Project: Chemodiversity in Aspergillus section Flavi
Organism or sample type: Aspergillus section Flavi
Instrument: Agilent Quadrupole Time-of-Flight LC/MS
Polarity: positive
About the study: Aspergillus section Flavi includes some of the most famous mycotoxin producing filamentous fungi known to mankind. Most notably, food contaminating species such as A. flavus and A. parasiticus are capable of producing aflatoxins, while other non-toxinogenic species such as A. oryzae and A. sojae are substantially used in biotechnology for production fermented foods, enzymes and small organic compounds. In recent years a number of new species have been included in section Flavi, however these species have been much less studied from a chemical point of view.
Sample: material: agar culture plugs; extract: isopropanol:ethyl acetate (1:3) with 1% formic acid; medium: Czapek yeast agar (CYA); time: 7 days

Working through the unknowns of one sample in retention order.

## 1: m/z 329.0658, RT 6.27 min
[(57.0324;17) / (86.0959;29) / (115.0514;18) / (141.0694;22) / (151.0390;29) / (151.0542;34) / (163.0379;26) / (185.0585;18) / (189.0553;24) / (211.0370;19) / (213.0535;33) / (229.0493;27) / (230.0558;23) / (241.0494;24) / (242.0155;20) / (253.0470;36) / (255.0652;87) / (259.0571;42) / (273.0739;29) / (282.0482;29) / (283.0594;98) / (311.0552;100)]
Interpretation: Neutral losses: H2O to 311.0552, CH2O2 to 283.0594, C2H2O3 to 255.0652. Low-mass fragments fit 141.0694 C11H9+, 86.0959 C5H12N+, 57.0324 C3H5O+. Often a marker: 86.0959 (leucine or isoleucine immonium); isomers are possible.

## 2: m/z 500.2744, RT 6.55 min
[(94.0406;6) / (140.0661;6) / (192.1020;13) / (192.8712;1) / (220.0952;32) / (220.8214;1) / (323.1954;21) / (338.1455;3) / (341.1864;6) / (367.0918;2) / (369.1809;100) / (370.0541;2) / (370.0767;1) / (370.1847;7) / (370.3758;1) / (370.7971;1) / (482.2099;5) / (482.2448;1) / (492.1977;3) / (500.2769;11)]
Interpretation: C27H38N3O6+; most likely C27H37N3O6 as [M+H]+. No structure assigned. Likely class: Carboxylic acids and derivatives. This scan alone may not settle the call.
Annotated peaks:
  m/z 94.0406 C4H4N3+
  m/z 192.1020 C11H14NO2+
  m/z 220.0952 C12H14NO3+
  m/z 323.1954 C17H27N2O4+
  m/z 341.1864 C20H25N2O3+
  m/z 369.1809 C21H25N2O4+
  m/z 500.2769 C27H38N3O6+ (precursor)

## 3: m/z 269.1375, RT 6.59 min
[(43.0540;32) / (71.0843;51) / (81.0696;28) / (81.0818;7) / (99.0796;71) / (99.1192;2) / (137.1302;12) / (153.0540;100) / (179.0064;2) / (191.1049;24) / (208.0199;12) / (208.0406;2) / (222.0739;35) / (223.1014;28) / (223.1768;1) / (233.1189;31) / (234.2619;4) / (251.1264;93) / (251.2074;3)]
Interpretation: Best ion formula, uncertain: C14H21O5+.
Annotated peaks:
  m/z 43.0540 C3H7+
  m/z 71.0843 C5H11+
  m/z 81.0696 C6H9+
  m/z 99.0796 C6H11O+
  m/z 153.0540 C8H9O3+
  m/z 191.1049 C12H15O2+ (loss of C2H6O3)
  m/z 251.1264 C14H19O4+ (loss of H2O)

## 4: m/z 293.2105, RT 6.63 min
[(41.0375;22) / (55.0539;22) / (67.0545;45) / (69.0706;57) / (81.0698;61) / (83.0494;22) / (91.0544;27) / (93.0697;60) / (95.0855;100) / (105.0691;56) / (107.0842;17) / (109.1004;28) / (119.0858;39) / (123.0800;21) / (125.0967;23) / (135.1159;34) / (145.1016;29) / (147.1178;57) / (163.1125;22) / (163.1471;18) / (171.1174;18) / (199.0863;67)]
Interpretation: C18H29O3+; most likely C18H28O3 as [M+H]+. No structure assigned.
Annotated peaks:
  m/z 41.0375 C3H5+
  m/z 55.0539 C4H7+
  m/z 67.0545 C5H7+
  m/z 69.0706 C5H9+
  m/z 81.0698 C6H9+
  m/z 83.0494 C5H7O+
  m/z 91.0544 C7H7+
  m/z 93.0697 C7H9+
  m/z 95.0855 C7H11+
  m/z 105.0691 C8H9+
  m/z 107.0842 C8H11+
  m/z 109.1004 C8H13+
  m/z 119.0858 C9H11+
  m/z 123.0800 C8H11O+
  m/z 125.0967 C8H13O+
  m/z 135.1159 C10H15+
  m/z 145.1016 C11H13+
  m/z 163.1471 C12H19+

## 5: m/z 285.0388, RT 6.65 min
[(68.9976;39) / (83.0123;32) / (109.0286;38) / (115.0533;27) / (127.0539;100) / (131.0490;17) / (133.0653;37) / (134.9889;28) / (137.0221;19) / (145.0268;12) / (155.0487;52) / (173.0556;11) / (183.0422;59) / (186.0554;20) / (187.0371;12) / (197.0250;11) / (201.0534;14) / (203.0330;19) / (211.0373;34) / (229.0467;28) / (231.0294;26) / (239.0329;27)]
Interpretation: Composition C15H9O6+; not identified further.
Annotated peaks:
  m/z 68.9976 C3HO2+
  m/z 83.0123 C4H3O2+
  m/z 137.0221 C7H5O3+
  m/z 145.0268 C9H5O2+
  m/z 155.0487 C11H7O+
  m/z 183.0422 C12H7O2+
  m/z 187.0371 C11H7O3+ (loss of C4H2O3)
  m/z 201.0534 C12H9O3+ (loss of C3O3)
  m/z 203.0330 C11H7O4+ (loss of C4H2O2)
  m/z 211.0373 C13H7O3+ (loss of C2H2O3)
  m/z 231.0294 C12H7O5+ (loss of C3H2O)

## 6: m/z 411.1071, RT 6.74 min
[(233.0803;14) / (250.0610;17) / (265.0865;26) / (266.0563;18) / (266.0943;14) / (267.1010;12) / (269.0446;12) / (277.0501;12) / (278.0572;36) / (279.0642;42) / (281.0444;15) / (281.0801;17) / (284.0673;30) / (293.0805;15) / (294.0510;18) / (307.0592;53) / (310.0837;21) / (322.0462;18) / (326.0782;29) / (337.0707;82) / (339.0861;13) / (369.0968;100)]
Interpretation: Tentatively Desertorin A, COc1cc(=O)oc2cc(O)c(-c3c(O)cc(C)c4c(OC)cc(=O)oc34)c(C)c12 or a related isomer (C22H18O8, [M+H]+).
Annotated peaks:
  m/z 233.0803 C13H13O4+
  m/z 250.0610 C16H10O3+•
  m/z 265.0865 C17H13O3+
  m/z 266.0563 C16H10O4+•
  m/z 266.0943 C17H14O3+•
  m/z 267.1010 C17H15O3+
  m/z 269.0446 C15H9O5+
  m/z 277.0501 C17H9O4+
  m/z 278.0572 C17H10O4+•
  m/z 279.0642 C17H11O4+
  m/z 281.0444 C16H9O5+
  m/z 281.0801 C17H13O4+
  m/z 284.0673 C16H12O5+•
  m/z 293.0805 C18H13O4+
  m/z 294.0510 C17H10O5+•
  m/z 307.0592 C18H11O5+
  m/z 310.0837 C18H14O5+•
  m/z 322.0462 C18H10O6+•
  m/z 326.0782 C18H14O6+•
  m/z 337.0707 C19H13O6+ (loss of C3H6O2)
  m/z 339.0861 C19H15O6+ (loss of C3H4O2)
  m/z 369.0968 C20H17O7+ (loss of C2H2O)

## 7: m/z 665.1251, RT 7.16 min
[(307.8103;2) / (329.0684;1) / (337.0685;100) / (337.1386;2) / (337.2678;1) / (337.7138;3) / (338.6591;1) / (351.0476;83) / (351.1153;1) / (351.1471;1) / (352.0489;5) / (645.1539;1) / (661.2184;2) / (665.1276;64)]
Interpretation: Ranked ion formulas (unconfirmed): C34H26NaO13+, score 0.16.

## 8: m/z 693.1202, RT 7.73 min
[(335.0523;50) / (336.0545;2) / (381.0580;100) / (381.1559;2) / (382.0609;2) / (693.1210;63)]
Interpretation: Ranked ion formulas (unconfirmed): C35H26NaO14+, score 0.08.

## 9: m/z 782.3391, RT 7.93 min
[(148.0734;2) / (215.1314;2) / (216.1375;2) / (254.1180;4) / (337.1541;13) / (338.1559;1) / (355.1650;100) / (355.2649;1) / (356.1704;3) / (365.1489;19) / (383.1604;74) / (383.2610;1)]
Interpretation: C42H48N5O10+; most likely C21H22N2O5 as [2M+NH4]+. No structure assigned. This ion alone may not settle the call.
Annotated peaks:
  m/z 337.1541 C20H21N2O3+
  m/z 355.1650 C20H23N2O4+
  m/z 365.1489 C21H21N2O4+

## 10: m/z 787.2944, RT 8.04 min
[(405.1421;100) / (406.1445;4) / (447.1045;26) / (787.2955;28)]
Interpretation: Best ion formula, uncertain: C42H44N4NaO10+. This ion alone may not settle the call.

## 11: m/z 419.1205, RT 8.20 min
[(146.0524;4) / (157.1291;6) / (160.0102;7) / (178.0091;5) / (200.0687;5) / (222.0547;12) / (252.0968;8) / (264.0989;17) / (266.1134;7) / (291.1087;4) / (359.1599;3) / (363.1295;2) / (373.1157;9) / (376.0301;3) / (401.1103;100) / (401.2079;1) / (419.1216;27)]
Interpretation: C21H20N2NaO6+; most likely C21H20N2O6 as [M+Na]+. No structure assigned. This ion alone may not settle the call.
Annotated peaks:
  m/z 222.0547 C14H8NO2+
  m/z 264.0989 C15H15NNaO2+
  m/z 266.1134 C15H17NNaO2+
  m/z 291.1087 C16H16N2NaO2+
  m/z 373.1157 C20H18N2NaO4+ (loss of CH2O2)
  m/z 401.1103 C21H18N2NaO5+ (loss of H2O)
  m/z 419.1216 C21H20N2NaO6+ (precursor)

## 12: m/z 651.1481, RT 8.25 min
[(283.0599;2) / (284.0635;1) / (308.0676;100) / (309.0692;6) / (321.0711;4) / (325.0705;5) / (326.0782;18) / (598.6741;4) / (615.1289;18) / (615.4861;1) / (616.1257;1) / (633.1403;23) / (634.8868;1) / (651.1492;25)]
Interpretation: Neutral losses: H2O to 633.1403, 2 H2O to 615.1289.

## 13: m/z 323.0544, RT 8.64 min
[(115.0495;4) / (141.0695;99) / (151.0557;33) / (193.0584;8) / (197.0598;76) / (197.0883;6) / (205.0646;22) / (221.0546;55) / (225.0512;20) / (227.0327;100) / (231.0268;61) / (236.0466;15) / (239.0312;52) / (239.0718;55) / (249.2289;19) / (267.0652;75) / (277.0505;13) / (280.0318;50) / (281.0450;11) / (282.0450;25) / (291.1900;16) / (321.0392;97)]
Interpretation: Composition C18H11O6+; not identified further.

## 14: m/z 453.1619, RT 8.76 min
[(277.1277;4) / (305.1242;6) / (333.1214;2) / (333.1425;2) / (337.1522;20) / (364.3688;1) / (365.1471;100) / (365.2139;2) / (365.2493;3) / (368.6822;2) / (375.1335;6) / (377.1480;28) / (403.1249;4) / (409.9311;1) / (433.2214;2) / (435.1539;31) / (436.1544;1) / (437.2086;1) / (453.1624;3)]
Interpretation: Best ion formula, uncertain: C22H26N2NaO7+.
Annotated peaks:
  m/z 305.1242 C17H18N2NaO2+
  m/z 375.1335 C22H19N2O4+ (loss of H7NaO3)
  m/z 435.1539 C22H24N2NaO6+ (loss of H2O)
  m/z 453.1624 C22H26N2NaO7+ (precursor)

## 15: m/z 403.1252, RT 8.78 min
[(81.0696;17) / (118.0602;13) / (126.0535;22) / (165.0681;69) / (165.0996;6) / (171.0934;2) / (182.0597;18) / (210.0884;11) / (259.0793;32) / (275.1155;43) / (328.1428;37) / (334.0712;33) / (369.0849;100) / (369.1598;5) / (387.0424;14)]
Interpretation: Ranked ion formulas (unconfirmed): C21H20N2NaO5+, score 0.65. Top candidate: [M+Na]+ of C21H20N2O5. Under C21H20N2NaO5+: assigned ions: 334.0712 C19H12NO5+, 210.0884 C12H13NNaO+, 182.0597 C12H8NO+, 126.0535 C6H8NO2+, 81.0696 C6H9+.

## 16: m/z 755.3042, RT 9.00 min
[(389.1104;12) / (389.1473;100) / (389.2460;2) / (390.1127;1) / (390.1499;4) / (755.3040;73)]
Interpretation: C42H44N4NaO8+; most likely C21H22N2O4 as [2M+Na]+. No structure assigned. This ion alone may not settle the call.

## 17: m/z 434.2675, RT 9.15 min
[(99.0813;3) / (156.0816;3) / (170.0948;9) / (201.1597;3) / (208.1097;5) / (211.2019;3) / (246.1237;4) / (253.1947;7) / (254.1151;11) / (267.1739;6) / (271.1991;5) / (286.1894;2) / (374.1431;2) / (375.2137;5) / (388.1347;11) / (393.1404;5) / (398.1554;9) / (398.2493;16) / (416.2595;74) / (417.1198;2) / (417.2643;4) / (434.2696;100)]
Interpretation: Best ion formula, uncertain: C28H36NO3+.
Annotated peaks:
  m/z 170.0948 C12H12N+
  m/z 253.1947 C19H25+
  m/z 254.1151 C16H16NO2+
  m/z 267.1739 C19H23O+
  m/z 398.2493 C28H32NO+ (loss of 2 H2O)
  m/z 416.2595 C28H34NO2+ (loss of H2O)
  m/z 434.2696 C28H36NO3+ (precursor)
Structure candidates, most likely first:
  Cytochalasin J, C=C1C(C)C2C(Cc3ccccc3)NC(=O)C23C(O)C=CC(C)(O)CC(C)CC=CC3C1O as [M+H-H2O]+ 0.22
  cytochalasin o, CC1=C(C)C2C(Cc3ccccc3)NC(=O)C23C(O)C=CC(C)(O)CC(C)CC=CC3C1O as [M+H-H2O]+ 0.12
  CC1=CC2C=CCC(C)CC(C)(O)C=CC(=O)C23C(=O)NC(Cc2ccccc2)C3C1C as [M+H]+ 0.10
  something else 0.56

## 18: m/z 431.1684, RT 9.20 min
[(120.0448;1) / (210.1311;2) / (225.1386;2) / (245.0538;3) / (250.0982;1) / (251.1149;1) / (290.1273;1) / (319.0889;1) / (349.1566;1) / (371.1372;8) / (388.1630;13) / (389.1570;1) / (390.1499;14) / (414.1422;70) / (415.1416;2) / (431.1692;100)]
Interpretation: Neutral losses: NH3 to 414.1422, HNCO to 388.1630. Ranked ion formulas (unconfirmed): C24H23N4O4+, score 0.36; C22H25F2N4OS+, score 0.17.

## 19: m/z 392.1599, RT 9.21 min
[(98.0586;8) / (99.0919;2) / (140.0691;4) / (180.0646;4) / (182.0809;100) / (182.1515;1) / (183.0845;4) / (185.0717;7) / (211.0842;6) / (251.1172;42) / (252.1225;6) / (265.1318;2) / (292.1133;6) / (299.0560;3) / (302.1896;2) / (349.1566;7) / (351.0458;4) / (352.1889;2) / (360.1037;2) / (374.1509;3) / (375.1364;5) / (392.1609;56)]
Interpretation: Best ion formula, uncertain: C22H22N3O4+.
Annotated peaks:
  m/z 98.0586 C5H8NO+
  m/z 182.0809 C9H12NO3+
  m/z 251.1172 C16H15N2O+
  m/z 392.1609 C22H22N3O4+ (precursor)

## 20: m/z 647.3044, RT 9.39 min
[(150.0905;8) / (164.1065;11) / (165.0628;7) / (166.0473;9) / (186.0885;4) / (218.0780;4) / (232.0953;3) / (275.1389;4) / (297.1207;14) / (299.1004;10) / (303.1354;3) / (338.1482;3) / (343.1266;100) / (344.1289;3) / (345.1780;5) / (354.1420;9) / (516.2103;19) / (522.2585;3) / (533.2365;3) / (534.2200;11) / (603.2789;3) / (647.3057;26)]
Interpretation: Best ion formula, uncertain: C35H43N4O8+.
Annotated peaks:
  m/z 150.0905 C9H12NO+
  m/z 164.1065 C10H14NO+
  m/z 297.1207 C17H17N2O3+
  m/z 299.1004 C16H15N2O4+
  m/z 343.1266 C18H19N2O5+
  m/z 354.1420 C19H20N3O4+
  m/z 516.2103 C29H30N3O6+
  m/z 534.2200 C29H32N3O7+
  m/z 647.3057 C35H43N4O8+ (precursor)

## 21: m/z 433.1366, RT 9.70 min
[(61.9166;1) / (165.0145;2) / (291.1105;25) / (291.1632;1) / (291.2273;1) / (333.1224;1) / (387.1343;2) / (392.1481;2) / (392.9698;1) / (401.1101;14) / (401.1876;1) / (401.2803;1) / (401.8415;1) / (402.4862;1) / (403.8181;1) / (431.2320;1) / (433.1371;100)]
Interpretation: Neutral losses: CH4O to 401.1101. Ranked ion formulas (unconfirmed): C24H21N2O6+, score 0.15.

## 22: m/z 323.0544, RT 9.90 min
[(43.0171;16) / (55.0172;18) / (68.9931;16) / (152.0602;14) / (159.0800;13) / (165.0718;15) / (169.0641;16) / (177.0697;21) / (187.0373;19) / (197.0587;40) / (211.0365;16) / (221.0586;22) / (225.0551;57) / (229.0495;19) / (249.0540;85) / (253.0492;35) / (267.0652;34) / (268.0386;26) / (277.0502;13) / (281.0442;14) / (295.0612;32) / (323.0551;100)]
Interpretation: C18H11O6+; most likely C18H10O6 as [M+H]+. No structure assigned.
Annotated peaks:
  m/z 43.0171 C2H3O+
  m/z 55.0172 C3H3O+
  m/z 177.0697 C14H9+
  m/z 187.0373 C11H7O3+
  m/z 221.0586 C15H9O2+
  m/z 225.0551 C14H9O3+ (loss of C4H2O3)
  m/z 249.0540 C16H9O3+ (loss of C2H2O3)
  m/z 253.0492 C15H9O4+ (loss of C3H2O2)
  m/z 267.0652 C16H11O4+ (loss of C2O2)
  m/z 277.0502 C17H9O4+ (loss of CH2O2)
  m/z 281.0442 C16H9O5+ (loss of C2H2O)
  m/z 295.0612 C17H11O5+ (loss of CO)
  m/z 323.0551 C18H11O6+ (precursor)
Structure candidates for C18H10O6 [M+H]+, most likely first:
  1,3,8,11-tetrahydroxytetracene-5,12-dione, O=C1c2cc(O)cc(O)c2C(=O)c2c1cc1cc(O)ccc1c2O 0.19
  something else 0.81
